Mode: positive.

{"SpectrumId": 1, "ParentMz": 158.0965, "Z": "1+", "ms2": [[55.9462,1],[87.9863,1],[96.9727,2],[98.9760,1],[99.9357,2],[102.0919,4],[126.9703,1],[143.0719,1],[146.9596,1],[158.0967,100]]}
Ion formula probably C11H12N+. This scan alone may not settle the call. Eluted at 8.6 min. Collision energy 30.

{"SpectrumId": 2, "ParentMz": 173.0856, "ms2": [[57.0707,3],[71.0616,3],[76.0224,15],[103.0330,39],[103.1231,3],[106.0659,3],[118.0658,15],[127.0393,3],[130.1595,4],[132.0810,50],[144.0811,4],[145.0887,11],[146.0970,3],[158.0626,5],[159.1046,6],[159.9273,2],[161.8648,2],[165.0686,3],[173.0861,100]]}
Ion formula probably C6H13N4S+. Eluted at 8.6 min. Collision energy 30.

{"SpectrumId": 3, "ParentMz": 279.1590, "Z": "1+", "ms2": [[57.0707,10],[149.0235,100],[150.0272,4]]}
[M+H]+ of C16H22O4; a weak lead is Dibutyl phthalate, CCCCOC(=O)c1ccccc1C(=O)OCCCC or something close to it. Likely class: Benzene and substituted derivatives. (p = 0.68). Eluted at 8.6 min. Collision energy 30.
Structure candidates for C16H22O4 [M+H]+, most likely first: Dibutyl phthalate, CCCCOC(=O)c1ccccc1C(=O)OCCCC 68%; Diisobutyl phthalate, CC(C)COC(=O)c1ccccc1C(=O)OCC(C)C 9%; something else 23%
Annotated peaks: 149.0235 C8H5O3+; 57.0707 C4H9+

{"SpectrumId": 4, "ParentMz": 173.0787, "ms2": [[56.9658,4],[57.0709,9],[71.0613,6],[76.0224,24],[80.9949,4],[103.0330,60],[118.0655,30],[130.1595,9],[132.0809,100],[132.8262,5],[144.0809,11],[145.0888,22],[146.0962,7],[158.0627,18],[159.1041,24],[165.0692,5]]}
Unknown. The spectrum may be mixed. Eluted at 8.5 min. Collision energy 30.

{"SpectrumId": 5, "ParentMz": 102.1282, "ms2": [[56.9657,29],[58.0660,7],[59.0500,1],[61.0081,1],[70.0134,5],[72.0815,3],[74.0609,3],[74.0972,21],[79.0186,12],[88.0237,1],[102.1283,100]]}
Precursor loses C2H4 to 74.0972. Fragments with one fitting formula: 74.0972 C4H12N+, 72.0815 C4H10N+, 58.0660 C3H8N+. The spectrum may be mixed. Eluted at 8.6 min. Collision energy 30.

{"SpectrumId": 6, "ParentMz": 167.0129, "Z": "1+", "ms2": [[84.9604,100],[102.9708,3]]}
Likely inorganic or metal-containing ion. (p = 0.80). Eluted at 8.5 min. Collision energy 30.

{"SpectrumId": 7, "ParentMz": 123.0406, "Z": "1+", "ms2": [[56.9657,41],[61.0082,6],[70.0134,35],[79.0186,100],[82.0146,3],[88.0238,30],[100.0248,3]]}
Probably not a sample metabolite as such: magnesium adduct ion, MgC4H7N2O+. (p = 0.75). Eluted at 8.5 min. Collision energy 30.

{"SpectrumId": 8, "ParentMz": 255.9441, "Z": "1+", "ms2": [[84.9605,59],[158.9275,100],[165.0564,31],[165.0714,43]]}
Likely inorganic or metal-containing ion. This scan alone may not settle the call. (p = 0.78). Eluted at 8.6 min. Collision energy 30.

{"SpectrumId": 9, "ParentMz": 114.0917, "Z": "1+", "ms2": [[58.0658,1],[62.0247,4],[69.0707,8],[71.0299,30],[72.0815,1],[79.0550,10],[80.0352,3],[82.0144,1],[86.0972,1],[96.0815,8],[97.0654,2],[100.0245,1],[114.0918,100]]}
The ion is C6H12NO+. Eluted at 8.6 min. Collision energy 30.

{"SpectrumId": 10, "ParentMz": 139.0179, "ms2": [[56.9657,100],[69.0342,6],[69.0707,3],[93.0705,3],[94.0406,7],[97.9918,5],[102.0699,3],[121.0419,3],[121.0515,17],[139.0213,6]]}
Probably not a sample metabolite as such: calcium adduct ion, CaC4H7N2O+. This scan alone may not settle the call. (p = 0.90). Eluted at 8.5 min. Collision energy 30.

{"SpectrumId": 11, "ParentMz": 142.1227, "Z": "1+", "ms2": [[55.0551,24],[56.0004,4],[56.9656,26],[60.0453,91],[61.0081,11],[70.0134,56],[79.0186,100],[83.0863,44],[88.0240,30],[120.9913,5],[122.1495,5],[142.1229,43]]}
The ion is C8H16NO+. Eluted at 8.6 min. Collision energy 30.

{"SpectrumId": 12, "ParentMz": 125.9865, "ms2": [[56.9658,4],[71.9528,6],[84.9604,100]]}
Likely inorganic or metal-containing ion. (p = 0.65). Eluted at 8.5 min. Collision energy 30.

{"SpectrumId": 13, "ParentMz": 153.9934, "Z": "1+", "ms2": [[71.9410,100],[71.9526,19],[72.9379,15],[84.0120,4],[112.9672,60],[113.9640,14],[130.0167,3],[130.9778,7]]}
Likely inorganic or metal-containing ion. (p = 0.80). Eluted at 8.5 min. Collision energy 30.

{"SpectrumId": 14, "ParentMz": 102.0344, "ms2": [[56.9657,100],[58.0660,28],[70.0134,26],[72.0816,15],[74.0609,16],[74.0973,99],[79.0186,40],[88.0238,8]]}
Unassigned. The spectrum may be mixed. Eluted at 8.6 min. Collision energy 30.

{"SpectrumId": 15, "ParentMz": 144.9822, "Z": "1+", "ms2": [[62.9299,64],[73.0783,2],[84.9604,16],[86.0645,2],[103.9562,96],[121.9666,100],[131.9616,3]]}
Likely inorganic or metal-containing ion. (p = 0.80). Eluted at 8.6 min. Collision energy 30.

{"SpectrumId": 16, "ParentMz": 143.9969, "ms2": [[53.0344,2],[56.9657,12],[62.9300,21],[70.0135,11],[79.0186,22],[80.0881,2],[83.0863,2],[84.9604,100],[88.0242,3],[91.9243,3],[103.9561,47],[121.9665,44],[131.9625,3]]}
Likely inorganic or metal-containing ion. (p = 0.80). Eluted at 8.5 min. Collision energy 30.

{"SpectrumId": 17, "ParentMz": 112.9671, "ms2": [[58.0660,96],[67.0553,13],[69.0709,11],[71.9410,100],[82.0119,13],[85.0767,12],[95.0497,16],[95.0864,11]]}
No annotation. Eluted at 8.6 min. Collision energy 30.

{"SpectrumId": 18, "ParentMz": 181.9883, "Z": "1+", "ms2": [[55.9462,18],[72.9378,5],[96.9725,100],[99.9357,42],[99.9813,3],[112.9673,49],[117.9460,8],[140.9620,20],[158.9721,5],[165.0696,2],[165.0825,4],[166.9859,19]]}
Likely inorganic or metal-containing ion. (p = 0.80). Eluted at 8.5 min. Collision energy 30.

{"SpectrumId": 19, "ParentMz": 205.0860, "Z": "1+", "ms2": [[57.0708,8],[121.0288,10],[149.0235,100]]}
[M+H-H2O]+ of C12H14O4; probably Monobutyl phthalate, CCCCOC(=O)c1ccccc1C(=O)O or a near isomer. Likely class: Benzene and substituted derivatives. (p = 0.86). Eluted at 8.6 min. Collision energy 30.
Structure candidates for C12H14O4 [M+H-H2O]+, most likely first: Monobutyl phthalate, CCCCOC(=O)c1ccccc1C(=O)O 48%; something else 52%
Annotated peaks: 149.0235 C8H5O3+ loss of C4H8; 121.0288 C7H5O2+ loss of C5H8O; 57.0708 C4H9+

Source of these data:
Species: Homo sapiens
Acquired on: Thermo Q Exactive Orbitrap
Sample metadata: time: 24 h; method: positive mode, reversed phase; treatment: normoxia (control); material: cultured cells; strain: 5637 bladder cancer cell line; sample source: 5637 cells
Title: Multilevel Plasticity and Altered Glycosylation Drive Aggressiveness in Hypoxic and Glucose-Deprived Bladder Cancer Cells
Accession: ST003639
